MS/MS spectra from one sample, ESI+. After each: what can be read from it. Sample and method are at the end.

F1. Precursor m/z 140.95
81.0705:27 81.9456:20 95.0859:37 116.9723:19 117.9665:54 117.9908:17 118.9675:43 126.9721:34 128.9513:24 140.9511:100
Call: Likely inorganic or metal-containing ion. This scan alone may not settle the call. RT = 4.3 min

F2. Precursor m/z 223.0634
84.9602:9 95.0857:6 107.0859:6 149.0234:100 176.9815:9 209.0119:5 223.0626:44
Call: By mass alone: 107.0859 C8H11+, 95.0857 C7H11+. No formula scored well. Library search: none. RT = 4.4 min

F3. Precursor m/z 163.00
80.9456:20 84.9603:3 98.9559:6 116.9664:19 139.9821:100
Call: Likely inorganic or metal-containing ion. RT = 4.4 min

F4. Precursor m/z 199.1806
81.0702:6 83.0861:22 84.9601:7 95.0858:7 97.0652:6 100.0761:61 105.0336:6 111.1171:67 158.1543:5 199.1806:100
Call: By mass alone: 111.1171 C8H15+, 100.0761 C5H10NO+, 97.0652 C6H9O+, 95.0858 C7H11+, 83.0861 C6H11+. No formula scored well. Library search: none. RT = 4.4 min

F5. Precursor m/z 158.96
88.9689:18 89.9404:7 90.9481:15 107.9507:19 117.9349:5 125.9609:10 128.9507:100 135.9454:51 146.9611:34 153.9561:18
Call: Likely inorganic or metal-containing ion. RT = 4.4 min

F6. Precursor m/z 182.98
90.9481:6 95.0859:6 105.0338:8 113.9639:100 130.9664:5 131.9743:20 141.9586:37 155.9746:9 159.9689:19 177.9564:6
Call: Likely inorganic or metal-containing ion. RT = 4.5 min

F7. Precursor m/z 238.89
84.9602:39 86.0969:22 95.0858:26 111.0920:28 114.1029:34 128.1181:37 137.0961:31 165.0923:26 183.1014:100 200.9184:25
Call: No formula scored well. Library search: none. RT = 4.5 min

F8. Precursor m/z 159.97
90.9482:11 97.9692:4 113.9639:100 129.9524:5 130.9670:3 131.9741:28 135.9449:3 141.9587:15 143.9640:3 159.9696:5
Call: Likely inorganic or metal-containing ion. RT = 4.5 min

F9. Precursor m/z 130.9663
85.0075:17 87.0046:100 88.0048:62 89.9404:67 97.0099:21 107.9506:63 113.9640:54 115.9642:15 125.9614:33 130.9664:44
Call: Likely inorganic or metal-containing ion. RT = 4.5 min

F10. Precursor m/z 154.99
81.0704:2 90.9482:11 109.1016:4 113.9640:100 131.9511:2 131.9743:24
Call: Probably not a sample metabolite as such: iron adduct ion, FeC4H7N2O+. RT = 4.5 min

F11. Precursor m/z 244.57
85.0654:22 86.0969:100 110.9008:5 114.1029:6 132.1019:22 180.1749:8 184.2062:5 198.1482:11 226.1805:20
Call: No formula scored well. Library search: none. RT = 4.5 min

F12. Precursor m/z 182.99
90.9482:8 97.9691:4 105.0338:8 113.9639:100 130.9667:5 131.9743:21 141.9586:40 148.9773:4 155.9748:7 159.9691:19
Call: Likely inorganic or metal-containing ion. RT = 4.6 min

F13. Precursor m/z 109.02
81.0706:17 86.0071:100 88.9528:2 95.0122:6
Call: No formula scored well. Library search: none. RT = 4.6 min

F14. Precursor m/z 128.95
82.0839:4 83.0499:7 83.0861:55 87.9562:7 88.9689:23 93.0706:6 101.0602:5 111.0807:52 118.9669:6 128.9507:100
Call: No formula scored well. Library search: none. RT = 4.6 min

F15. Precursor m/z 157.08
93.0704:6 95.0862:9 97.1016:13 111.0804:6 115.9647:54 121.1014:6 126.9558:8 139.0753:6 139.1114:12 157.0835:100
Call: By mass alone: 121.1014 C9H13+, 97.1016 C7H13+, 95.0862 C7H11+, 93.0704 C7H9+. No formula scored well. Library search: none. RT = 4.6 min

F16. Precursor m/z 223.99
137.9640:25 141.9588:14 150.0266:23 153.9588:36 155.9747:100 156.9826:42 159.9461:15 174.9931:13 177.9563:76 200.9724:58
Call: Likely inorganic or metal-containing ion. RT = 4.6 min

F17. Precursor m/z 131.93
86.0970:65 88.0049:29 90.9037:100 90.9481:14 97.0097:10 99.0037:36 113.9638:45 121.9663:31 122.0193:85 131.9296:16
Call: Probably not a sample metabolite as such: iron adduct ion, FeC2H3NCl+. RT = 4.6 min

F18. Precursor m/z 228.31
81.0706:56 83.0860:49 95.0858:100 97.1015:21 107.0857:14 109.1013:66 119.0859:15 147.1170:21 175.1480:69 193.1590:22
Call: No formula scored well. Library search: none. RT = 4.6 min

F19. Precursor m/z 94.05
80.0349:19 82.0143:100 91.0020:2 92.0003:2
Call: Probably not a sample metabolite as such: magnesium adduct ion, MgC4H8N+. RT = 4.6 min

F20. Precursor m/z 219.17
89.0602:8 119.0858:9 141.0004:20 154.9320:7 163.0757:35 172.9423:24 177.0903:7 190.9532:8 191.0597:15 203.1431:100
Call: By mass alone: 89.0602 C4H9O2+. No formula scored well. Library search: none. RT = 4.6 min

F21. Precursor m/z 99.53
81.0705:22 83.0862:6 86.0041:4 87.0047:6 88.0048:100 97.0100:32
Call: No formula scored well. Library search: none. RT = 4.7 min

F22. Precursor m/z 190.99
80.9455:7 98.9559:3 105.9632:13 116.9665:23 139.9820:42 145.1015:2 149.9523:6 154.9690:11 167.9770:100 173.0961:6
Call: Likely inorganic or metal-containing ion. RT = 4.7 min

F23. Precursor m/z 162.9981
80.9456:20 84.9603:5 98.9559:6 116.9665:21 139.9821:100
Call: Likely inorganic or metal-containing ion. RT = 4.7 min

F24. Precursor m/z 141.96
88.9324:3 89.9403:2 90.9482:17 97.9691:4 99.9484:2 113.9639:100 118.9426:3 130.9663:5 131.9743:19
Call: Likely inorganic or metal-containing ion. RT = 4.7 min

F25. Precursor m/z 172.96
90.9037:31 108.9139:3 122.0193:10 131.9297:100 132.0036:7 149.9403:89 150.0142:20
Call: Likely inorganic or metal-containing ion. RT = 4.7 min

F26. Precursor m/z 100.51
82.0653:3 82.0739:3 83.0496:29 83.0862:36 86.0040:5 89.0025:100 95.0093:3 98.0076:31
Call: No formula scored well. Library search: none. RT = 4.8 min

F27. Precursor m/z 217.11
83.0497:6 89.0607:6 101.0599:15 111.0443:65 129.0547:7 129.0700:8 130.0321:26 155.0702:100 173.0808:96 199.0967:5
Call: By mass alone: 83.0497 C5H7O+. No formula scored well. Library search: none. RT = 4.8 min

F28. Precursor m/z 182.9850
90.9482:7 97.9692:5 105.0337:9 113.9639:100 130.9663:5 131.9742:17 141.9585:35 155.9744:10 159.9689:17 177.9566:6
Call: Likely inorganic or metal-containing ion. RT = 4.8 min

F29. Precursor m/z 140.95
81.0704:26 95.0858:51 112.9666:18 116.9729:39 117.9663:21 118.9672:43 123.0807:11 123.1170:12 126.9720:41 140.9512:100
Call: Likely inorganic or metal-containing ion. RT = 4.8 min

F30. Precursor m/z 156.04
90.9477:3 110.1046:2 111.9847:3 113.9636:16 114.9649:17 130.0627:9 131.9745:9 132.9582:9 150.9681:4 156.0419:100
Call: Likely inorganic or metal-containing ion. RT = 4.8 min

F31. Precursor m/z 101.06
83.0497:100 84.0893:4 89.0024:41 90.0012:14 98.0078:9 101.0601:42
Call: By mass alone: 83.0497 C5H7O+. No formula scored well. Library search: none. RT = 4.9 min

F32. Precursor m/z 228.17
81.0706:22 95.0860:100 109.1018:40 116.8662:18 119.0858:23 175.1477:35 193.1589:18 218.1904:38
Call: By mass alone: 109.1018 C8H13+, 95.0860 C7H11+, 81.0706 C6H9+. No formula scored well. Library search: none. RT = 4.9 min

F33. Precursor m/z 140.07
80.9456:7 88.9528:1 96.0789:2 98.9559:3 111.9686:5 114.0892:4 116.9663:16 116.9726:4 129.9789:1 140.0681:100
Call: Likely inorganic or metal-containing ion. RT = 4.9 min

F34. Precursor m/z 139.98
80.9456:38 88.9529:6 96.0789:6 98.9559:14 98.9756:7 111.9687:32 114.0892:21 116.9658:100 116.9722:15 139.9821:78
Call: Likely inorganic or metal-containing ion. RT = 4.9 min

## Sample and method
Acquired on: Q Exactive
Preparation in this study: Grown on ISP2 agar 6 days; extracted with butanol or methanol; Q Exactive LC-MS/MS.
Run type: medium control
Medium: ISP2 agar
Strain: J1074
Time: 6 days
Project: Streptomyces albus J1074
Accession: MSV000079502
